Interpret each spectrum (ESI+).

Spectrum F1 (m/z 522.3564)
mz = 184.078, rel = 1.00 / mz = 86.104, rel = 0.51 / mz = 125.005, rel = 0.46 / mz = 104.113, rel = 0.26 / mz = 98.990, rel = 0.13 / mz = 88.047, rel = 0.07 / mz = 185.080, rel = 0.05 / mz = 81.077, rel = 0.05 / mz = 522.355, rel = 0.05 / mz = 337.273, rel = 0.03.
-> The ion is C26H53NO7P+. Some main peaks are unassigned, so the spectrum may be mixed. Retention 220 s.

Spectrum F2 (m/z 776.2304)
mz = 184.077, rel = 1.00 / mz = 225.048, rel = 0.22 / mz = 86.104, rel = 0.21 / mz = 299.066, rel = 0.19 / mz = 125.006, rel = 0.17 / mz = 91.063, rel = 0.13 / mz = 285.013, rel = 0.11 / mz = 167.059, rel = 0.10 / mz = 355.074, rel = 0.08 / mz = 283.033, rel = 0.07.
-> Likely siloxane background ion. A better scan would help confirm this. Retention 327 s.

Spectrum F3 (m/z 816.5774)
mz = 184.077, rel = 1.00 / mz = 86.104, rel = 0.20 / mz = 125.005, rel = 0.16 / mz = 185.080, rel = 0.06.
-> Best ion formula, uncertain: C44H83NO10P+. Likely class: Glycerophospholipids. Retention 262 s.
Peaks: 184.077: C12H10NO+

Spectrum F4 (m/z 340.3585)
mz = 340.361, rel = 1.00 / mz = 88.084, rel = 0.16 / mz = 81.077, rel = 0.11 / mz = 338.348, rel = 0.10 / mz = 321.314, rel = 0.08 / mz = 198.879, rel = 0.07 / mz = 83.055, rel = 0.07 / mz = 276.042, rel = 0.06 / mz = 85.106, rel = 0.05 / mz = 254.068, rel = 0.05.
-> Best ion formula, uncertain: C22H46NO+. The call may need more than this one scan. Retention 282 s.

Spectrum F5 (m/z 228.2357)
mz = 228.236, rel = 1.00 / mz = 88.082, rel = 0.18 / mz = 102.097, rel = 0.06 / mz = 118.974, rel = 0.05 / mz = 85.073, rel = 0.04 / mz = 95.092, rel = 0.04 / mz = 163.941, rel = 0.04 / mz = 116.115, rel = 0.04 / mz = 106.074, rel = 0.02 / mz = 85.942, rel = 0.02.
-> No confident match or formula. Retention 223 s.

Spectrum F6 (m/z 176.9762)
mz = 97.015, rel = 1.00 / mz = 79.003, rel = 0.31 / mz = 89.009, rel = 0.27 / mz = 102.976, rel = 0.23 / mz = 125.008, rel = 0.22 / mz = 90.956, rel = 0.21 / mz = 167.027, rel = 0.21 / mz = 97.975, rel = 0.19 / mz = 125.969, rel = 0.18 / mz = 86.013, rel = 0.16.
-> Precursor loses C2H2O3 to 102.976. Retention 412 s.

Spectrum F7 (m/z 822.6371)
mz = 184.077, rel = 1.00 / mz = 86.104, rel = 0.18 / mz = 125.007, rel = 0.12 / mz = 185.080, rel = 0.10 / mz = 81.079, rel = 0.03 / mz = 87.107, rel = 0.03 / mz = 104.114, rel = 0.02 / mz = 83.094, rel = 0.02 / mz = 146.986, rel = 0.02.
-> Probably PC O-40:5, C48H88NO7P, as [M+H]+. Retention 293 s.
Peaks: 184.077: C12H10NO+

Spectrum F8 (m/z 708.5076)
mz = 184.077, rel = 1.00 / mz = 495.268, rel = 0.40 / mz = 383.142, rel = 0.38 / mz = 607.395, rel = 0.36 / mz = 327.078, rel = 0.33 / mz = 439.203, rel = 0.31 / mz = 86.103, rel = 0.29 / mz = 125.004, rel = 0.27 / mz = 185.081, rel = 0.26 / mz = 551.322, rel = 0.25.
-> No annotation. Retention 301 s.

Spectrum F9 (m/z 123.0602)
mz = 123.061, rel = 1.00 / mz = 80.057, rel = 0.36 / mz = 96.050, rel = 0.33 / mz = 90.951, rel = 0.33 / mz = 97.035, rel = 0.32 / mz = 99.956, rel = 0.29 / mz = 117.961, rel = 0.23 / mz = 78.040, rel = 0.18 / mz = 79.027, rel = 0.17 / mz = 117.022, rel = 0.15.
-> Precursor loses HCN to 96.050, CH3NO to 78.040. Retention 399 s.

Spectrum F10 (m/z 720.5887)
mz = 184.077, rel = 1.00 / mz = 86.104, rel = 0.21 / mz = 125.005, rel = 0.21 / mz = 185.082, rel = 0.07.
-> Probably PC O-32:0, C40H82NO7P, as [M+H]+. Retention 257 s.
Peaks: 184.077: C12H10NO+

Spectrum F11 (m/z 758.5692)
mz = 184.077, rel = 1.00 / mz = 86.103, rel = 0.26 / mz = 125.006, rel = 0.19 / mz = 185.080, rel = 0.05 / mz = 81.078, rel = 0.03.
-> C42H81NO8P+; most likely C42H80NO8P as [M+H]+. No structure assigned. Likely class: Glycerophospholipids. Retention 321 s.
Peaks: 184.077: C12H10NO+

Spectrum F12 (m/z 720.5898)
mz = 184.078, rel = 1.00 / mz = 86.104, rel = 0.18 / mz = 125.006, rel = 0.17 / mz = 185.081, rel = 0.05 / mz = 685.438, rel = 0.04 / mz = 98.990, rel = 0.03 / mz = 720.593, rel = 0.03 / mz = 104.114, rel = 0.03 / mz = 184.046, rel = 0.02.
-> Probably PC O-32:0, C40H82NO7P, as [M+H]+. Retention 367 s.
Peaks: 184.078: C12H10NO+ | 720.593: C40H83NO7P+ (precursor)

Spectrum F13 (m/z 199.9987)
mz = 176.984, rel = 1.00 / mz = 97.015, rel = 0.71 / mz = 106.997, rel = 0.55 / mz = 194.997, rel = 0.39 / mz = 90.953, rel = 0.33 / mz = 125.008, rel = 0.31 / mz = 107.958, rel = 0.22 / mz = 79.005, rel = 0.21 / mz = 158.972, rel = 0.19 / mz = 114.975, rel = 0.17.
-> Likely inorganic or metal-containing ion. Retention 404 s.

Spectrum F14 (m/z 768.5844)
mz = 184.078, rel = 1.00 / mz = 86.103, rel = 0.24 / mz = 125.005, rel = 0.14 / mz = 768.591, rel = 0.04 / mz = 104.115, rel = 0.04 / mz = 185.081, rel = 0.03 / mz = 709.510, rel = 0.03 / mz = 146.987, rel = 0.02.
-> The ion is C44H83NO7P+. Likely class: Glycerophospholipids. Retention 304 s.
Peaks: 184.078: C12H10NO+ | 768.591: C44H83NO7P+ (precursor)

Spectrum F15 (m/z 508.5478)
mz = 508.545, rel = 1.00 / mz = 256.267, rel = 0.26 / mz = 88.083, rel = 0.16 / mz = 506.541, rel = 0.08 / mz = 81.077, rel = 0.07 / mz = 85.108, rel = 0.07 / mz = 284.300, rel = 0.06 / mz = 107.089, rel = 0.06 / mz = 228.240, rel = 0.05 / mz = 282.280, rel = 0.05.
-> Best ion formula, uncertain: C34H70NO+. A better scan would help confirm this. Retention 317 s.

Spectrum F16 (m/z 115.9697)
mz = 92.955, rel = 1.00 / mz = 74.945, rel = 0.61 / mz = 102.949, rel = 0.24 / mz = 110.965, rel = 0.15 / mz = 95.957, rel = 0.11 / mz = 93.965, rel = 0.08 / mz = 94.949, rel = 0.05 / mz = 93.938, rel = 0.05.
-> Likely inorganic or metal-containing ion. Retention 379 s.

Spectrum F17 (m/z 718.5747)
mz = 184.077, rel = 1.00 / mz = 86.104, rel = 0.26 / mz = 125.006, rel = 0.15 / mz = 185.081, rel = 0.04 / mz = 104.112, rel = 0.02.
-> C40H81NO7P+; most likely C40H80NO7P as [M+H]+. No structure assigned. Likely class: Glycerophospholipids. A better scan would help confirm this. Retention 255 s.
Peaks: 184.077: C12H10NO+

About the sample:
Sample origin: Mus musculus
Acquired on: impact
Extract: aqueous (50% methanol)
Time: 8 weeks post-infection
Material: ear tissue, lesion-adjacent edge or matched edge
Treatment: Leishmania major infection
Title: Leishmania major ear infection Apr 2017
Keywords: cutaneous leishmaniasis, ear
